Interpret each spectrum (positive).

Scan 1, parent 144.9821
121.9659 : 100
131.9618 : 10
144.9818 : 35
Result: Reads as inorganic or metal-containing ion. Eluted at 11.0 min.

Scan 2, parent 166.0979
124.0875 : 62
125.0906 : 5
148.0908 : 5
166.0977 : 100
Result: Likely formula C8H11N3O ([M+H]+, ion C8H12N3O+). A better scan would help confirm this. Eluted at 11.0 min.
Peak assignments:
  m/z 124.0875 C6H10N3+ (loss of C2H2O)
  m/z 166.0977 C8H12N3O+ (precursor)

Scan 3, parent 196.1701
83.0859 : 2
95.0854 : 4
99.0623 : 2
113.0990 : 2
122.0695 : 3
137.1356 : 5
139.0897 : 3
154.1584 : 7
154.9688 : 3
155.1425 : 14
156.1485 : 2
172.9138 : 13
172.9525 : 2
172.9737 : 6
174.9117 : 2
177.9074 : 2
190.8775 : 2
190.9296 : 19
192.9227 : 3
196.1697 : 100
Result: Composition C12H22NO+; not identified further. A better scan would help confirm this. Eluted at 11.0 min.

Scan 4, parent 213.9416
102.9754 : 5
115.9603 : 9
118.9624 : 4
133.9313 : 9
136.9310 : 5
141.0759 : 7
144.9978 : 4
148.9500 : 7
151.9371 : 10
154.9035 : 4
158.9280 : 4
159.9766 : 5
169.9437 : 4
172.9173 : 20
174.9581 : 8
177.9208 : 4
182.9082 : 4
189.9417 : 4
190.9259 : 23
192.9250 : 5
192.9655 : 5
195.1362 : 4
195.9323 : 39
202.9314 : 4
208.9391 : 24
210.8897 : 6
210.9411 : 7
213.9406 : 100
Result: Reads as inorganic or metal-containing ion. Eluted at 11.1 min.

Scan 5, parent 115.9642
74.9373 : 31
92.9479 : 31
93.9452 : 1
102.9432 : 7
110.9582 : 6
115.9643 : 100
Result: Reads as inorganic or metal-containing ion. Eluted at 11.1 min.

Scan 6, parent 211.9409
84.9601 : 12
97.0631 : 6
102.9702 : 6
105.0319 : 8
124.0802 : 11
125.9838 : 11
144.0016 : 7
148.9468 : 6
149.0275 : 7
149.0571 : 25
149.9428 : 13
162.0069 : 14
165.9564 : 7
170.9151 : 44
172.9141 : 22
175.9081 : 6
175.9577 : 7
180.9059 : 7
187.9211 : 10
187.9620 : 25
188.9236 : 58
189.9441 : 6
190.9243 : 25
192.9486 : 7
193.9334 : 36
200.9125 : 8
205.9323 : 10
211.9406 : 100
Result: Reads as inorganic or metal-containing ion. Eluted at 11.1 min.

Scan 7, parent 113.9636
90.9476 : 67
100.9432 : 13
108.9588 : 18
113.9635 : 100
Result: Reads as inorganic or metal-containing ion. Eluted at 11.1 min.

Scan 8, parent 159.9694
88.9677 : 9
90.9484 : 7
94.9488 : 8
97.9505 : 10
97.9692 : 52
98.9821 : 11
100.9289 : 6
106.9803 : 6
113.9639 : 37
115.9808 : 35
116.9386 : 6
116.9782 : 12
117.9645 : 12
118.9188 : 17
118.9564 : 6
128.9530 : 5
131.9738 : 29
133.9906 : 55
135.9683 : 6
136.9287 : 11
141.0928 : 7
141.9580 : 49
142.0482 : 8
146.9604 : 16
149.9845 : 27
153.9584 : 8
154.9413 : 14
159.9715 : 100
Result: Reads as inorganic or metal-containing ion. Eluted at 11.1 min.

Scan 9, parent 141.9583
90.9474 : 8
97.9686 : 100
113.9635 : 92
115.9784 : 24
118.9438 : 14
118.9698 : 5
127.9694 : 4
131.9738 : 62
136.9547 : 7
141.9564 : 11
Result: Reads as inorganic or metal-containing ion. Eluted at 11.1 min.

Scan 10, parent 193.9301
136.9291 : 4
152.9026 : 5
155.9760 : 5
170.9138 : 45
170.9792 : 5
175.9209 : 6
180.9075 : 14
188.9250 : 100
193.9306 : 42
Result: Reads as inorganic or metal-containing ion. Eluted at 11.2 min.

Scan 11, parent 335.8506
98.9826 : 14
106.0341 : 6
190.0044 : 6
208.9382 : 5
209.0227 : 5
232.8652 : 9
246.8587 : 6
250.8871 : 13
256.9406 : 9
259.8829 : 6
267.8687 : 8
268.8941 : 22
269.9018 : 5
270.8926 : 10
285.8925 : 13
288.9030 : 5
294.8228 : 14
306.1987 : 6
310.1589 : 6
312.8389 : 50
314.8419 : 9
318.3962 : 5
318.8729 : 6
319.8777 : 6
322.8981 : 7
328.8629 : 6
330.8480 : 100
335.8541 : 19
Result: Reads as inorganic or metal-containing ion. Eluted at 11.3 min.

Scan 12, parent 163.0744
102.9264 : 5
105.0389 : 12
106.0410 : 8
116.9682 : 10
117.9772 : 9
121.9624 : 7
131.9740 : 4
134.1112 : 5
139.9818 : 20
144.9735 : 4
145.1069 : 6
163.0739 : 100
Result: Best ion formula, uncertain: C10H11O2+. A better scan would help confirm this. Eluted at 11.3 min.

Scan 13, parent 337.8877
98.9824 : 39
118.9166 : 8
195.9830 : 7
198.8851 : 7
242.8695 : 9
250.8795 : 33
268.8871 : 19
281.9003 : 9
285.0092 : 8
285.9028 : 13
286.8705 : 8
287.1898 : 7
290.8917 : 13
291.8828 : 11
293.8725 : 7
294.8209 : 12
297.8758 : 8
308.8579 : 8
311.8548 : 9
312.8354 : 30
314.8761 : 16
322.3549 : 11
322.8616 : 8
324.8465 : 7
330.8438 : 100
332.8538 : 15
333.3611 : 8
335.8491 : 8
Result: Reads as inorganic or metal-containing ion. Eluted at 11.3 min.

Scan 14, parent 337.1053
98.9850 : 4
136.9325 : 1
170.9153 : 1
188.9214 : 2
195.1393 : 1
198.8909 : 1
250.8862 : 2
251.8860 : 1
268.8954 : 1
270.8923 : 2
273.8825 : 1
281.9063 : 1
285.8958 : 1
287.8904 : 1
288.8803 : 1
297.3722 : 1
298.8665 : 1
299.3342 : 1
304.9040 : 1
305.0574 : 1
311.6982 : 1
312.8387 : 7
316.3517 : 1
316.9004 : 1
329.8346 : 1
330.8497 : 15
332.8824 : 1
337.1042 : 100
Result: Best ion formula, uncertain: C18H18NaO5+. This ion alone may not settle the call. Eluted at 11.3 min.

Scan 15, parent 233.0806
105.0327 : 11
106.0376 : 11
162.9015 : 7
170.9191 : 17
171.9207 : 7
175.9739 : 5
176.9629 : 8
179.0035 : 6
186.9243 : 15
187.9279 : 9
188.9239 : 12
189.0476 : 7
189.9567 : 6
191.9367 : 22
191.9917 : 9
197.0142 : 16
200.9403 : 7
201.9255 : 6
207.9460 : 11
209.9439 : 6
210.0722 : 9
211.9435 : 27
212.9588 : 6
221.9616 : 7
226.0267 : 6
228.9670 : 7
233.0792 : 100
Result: Best ion formula, uncertain: C13H13O4+. A better scan would help confirm this. Much of the strong signal is not assigned to this ion. Eluted at 11.4 min.

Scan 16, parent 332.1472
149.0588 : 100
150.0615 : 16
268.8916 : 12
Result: [M+NH4]+ of C18H18O5, probably Diethylene glycol dibenzoate, O=C(OCCOCCOC(=O)c1ccccc1)c1ccccc1. A better scan would help confirm this. Eluted at 11.4 min.
Candidates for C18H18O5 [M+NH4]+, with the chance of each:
  0.72 Diethylene glycol dibenzoate, O=C(OCCOCCOC(=O)c1ccccc1)c1ccccc1
  0.28 none of these
Peak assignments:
  m/z 149.0588 C9H9O2+ (piece *CCOC(=O)c1ccccc1)

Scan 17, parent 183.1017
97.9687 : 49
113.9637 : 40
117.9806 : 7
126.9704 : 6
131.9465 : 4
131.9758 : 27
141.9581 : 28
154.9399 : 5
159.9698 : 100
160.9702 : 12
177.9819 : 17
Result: Reads as inorganic or metal-containing ion. Eluted at 11.4 min.

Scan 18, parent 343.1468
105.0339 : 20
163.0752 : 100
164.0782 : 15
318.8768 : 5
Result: Best ion formula, uncertain: C19H23N2O2S+. A better scan would help confirm this. Eluted at 11.5 min.
Peak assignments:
  m/z 105.0339 C7H5O+
  m/z 163.0752 C10H11O2+

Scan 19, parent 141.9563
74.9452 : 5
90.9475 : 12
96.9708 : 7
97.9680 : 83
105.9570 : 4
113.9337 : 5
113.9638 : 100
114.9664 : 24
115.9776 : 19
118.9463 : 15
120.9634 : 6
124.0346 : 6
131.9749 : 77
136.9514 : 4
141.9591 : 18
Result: Reads as inorganic or metal-containing ion. Eluted at 11.7 min.

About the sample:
Organism or sample type: Homo sapiens
Mass spectrometer: maXis
This injection: material: feces
Dataset: Danone fermentation study
Repository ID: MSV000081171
